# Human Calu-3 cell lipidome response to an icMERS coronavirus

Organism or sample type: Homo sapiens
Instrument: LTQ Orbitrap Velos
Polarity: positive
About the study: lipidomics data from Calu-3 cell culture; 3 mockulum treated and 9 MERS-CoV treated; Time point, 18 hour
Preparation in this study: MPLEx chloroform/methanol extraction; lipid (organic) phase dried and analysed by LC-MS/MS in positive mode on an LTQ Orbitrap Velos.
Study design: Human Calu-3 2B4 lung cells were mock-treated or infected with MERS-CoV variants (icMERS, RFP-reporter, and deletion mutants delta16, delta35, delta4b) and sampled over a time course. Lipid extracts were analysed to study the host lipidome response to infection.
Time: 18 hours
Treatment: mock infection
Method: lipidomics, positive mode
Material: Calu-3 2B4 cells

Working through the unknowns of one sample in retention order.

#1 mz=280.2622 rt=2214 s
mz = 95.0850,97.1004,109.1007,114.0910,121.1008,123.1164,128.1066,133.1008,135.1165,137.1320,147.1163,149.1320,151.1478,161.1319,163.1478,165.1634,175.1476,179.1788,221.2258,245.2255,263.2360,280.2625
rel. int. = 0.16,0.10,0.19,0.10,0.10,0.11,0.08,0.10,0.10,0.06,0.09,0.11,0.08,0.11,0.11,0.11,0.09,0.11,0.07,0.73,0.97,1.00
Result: Ion C18H34NO+, likely [M+H]+ of C18H33NO; structure open. Confidence 0.88.
Peak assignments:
- 280.2625 precursor
- 263.2360 C18H31O+ (NH3 lost)
- 245.2255 C18H29+ (H2O + NH3 lost)
- 221.2258 C16H29+ (C2H5NO lost)
- 179.1788 C13H23+ (C5H11NO lost)
- 165.1634 C12H21+ (C6H13NO lost)
- 163.1478 C12H19+ (C6H15NO lost)
- 151.1478 C11H19+ (C7H15NO lost)
- 149.1320 C11H17+ (C7H17NO lost)
- 147.1163 C11H15+ (C7H19NO lost)
- 137.1320 C10H17+ (C8H17NO lost)
- 135.1165 C10H15+ (C8H19NO lost)
- 133.1008 C10H13+ (C8H21NO lost)
- 128.1066 C7H14NO+ (C11H20 lost)
- 123.1164 C9H15+ (C9H19NO lost)
- 121.1008 C9H13+ (C9H21NO lost)
- 114.0910 C6H12NO+ (C12H22 lost)
- 109.1007 C8H13+ (C10H21NO lost)
- 97.1004 C7H13+ (C11H21NO lost)
- 95.0850 C7H11+ (C11H23NO lost)

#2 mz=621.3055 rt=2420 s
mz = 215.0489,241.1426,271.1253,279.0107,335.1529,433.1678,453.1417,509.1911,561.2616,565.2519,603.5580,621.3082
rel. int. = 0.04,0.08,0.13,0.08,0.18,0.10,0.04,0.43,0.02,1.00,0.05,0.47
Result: The ion is C33H51O7P2+. This scan alone may not settle the call.

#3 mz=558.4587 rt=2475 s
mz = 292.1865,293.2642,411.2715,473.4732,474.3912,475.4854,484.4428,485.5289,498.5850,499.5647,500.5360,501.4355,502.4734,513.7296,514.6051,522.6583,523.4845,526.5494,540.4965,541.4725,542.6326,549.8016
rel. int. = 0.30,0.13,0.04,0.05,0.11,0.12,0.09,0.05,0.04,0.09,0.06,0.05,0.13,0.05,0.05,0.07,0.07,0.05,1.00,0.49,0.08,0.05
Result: The ion is C34H60N3O3+. This scan alone may not settle the call.

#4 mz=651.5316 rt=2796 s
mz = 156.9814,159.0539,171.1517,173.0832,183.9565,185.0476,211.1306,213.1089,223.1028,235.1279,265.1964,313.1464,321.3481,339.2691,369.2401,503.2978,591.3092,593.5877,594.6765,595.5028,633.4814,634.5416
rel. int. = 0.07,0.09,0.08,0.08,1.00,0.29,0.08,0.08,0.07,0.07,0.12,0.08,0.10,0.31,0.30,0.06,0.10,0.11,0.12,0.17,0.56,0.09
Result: The ion is C43H71O4+. This scan alone may not settle the call. Some main peaks are unassigned, so the spectrum may be mixed.

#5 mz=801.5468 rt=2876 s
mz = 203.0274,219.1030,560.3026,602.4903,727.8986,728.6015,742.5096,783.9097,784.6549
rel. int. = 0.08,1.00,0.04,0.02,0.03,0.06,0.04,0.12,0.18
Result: Ion formula probably C48H73N4O6+. Another ion of the same compound would help confirm this. Confidence 0.58.
Peak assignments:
- 219.1030 C16H13N+•

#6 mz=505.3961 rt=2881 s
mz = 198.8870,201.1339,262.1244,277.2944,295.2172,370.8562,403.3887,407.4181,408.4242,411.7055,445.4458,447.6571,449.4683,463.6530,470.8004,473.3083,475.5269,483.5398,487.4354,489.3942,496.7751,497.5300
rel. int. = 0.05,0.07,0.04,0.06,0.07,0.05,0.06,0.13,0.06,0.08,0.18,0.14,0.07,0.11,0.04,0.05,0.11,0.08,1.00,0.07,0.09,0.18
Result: Ion formula probably C30H53N2O4+. This scan alone may not settle the call.

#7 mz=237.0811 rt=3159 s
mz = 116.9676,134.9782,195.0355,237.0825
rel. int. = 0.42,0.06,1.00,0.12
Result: Reads as calcium adduct ion (CaC8H21O3S+). Confidence 0.93.

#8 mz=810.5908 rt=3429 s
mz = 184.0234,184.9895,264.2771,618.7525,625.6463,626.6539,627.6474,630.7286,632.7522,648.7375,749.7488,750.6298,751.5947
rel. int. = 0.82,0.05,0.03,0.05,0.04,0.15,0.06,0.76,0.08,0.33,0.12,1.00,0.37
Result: Ion formula probably C46H85NO8P+. This scan alone may not settle the call.

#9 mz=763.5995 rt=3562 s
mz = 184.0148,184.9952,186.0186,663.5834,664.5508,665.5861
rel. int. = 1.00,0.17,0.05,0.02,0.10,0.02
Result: A weak lead: PC 34:0, C42H84NO8P, [M+H]+. What was isolated is the M+1 isotope of that ion. Confidence 0.59.

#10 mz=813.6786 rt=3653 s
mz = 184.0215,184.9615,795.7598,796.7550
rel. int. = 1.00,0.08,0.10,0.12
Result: The ion is C47H94N2O6P+. Another ion of the same compound would help confirm this. Some main peaks are unassigned, so the spectrum may be mixed.

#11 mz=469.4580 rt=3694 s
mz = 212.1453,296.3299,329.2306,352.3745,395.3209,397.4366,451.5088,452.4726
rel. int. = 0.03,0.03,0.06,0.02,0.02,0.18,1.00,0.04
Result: Ion formula probably C30H61O3+. Another ion of the same compound would help confirm this.

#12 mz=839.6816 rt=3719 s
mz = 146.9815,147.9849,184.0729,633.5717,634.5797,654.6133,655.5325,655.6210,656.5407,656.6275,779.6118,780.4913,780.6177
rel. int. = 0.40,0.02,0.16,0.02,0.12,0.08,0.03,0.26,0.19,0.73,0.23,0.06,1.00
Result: Ion formula probably C47H95N2NaO6P+. What was isolated is the M+2 isotope of that ion. Confidence 0.52.

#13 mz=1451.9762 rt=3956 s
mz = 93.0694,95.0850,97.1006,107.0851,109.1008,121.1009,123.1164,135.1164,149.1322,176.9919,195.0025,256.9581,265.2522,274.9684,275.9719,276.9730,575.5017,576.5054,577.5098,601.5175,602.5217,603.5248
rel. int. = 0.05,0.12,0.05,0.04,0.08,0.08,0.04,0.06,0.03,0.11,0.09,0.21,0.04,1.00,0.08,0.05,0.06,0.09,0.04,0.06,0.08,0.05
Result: Fragments with one fitting formula: 135.1164 C10H15+, 121.1009 C9H13+, 109.1008 C8H13+, 95.0850 C7H11+. No formula scored well. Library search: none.

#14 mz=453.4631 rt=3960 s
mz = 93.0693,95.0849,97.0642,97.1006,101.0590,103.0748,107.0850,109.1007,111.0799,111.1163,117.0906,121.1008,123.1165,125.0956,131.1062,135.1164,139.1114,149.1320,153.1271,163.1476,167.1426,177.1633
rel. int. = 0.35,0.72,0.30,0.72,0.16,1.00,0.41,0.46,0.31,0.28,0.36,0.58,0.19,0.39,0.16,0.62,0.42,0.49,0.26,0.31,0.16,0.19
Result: [M+H]+ of C30H60O2; a weak lead is methyl nonacosanoate, CCCCCCCCCCCCCCCCCCCCCCCCCCCCC(=O)OC or something close to it. Likely class: Fatty Acyls. Confidence 0.51.
Peak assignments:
- 177.1633 C13H21+
- 167.1426 C11H19O+
- 163.1476 C12H19+
- 153.1271 C10H17O+
- 149.1320 C11H17+
- 139.1114 C9H15O+
- 135.1164 C10H15+
- 131.1062 C7H15O2+
- 125.0956 C8H13O+
- 123.1165 C9H15+
- 121.1008 C9H13+
- 117.0906 C6H13O2+
- 111.1163 C8H15+
- 111.0799 C7H11O+
- 109.1007 C8H13+
- 107.0850 C8H11+
- 103.0748 C5H11O2+
- 101.0590 C5H9O2+
- 97.1006 C7H13+
- 97.0642 C6H9O+
- 95.0849 C7H11+
- 93.0693 C7H9+
Candidates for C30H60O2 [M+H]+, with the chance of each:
- methyl nonacosanoate, CCCCCCCCCCCCCCCCCCCCCCCCCCCCC(=O)OC: 0.37
- ethyl octacosanoate, CCCCCCCCCCCCCCCCCCCCCCCCCCCC(=O)OCC: 0.06
- Octyl docosanoate, CCCCCCCCCCCCCCCCCCCCCC(=O)OCCCCCCCC: 0.04
- not listed: 0.53

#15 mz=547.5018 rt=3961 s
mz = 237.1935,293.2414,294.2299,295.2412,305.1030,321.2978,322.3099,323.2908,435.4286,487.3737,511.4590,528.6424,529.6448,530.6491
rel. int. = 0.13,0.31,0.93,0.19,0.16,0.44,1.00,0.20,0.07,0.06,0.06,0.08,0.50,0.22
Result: Ion formula probably C34H68NaO3+. Another ion of the same compound would help confirm this.
